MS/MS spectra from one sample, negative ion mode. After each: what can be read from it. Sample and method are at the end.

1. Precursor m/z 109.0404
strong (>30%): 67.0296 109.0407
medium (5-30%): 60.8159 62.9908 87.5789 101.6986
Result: Ion C5H5N2O-, likely [M-H]- of C5H6N2O; structure open. A better scan would help confirm this. Eluted at 16.8 min. Collision energy 40.
Peaks: 109.0407 C5H5N2O- precursor; 67.0296 C3H3N2- loss of C2H2O
Candidates for C5H6N2O [M-H]-, with the chance of each: N-[(Z)-2-cyanoethenyl]acetamide, CC(=O)NC=CC#N 0.39; N-(1-cyanoethenyl)acetamide, C=C(C#N)NC(C)=O 0.07; something else 0.54

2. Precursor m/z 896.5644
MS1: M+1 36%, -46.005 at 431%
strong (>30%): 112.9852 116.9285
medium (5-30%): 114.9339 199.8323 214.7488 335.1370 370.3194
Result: The ion is C48H83NO12P-. Another ion of the same compound would help confirm this. Much of the strong signal is not assigned to this ion. Eluted at 16.8 min. Collision energy 40.

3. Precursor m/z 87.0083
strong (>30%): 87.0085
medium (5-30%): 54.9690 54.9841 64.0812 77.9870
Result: Reads as inorganic or metal-containing ion. Eluted at 16.7 min. Collision energy 40.

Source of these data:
Source: Canis lupus familiaris
Acquired on: Thermo Q Exactive Orbitrap
Preparation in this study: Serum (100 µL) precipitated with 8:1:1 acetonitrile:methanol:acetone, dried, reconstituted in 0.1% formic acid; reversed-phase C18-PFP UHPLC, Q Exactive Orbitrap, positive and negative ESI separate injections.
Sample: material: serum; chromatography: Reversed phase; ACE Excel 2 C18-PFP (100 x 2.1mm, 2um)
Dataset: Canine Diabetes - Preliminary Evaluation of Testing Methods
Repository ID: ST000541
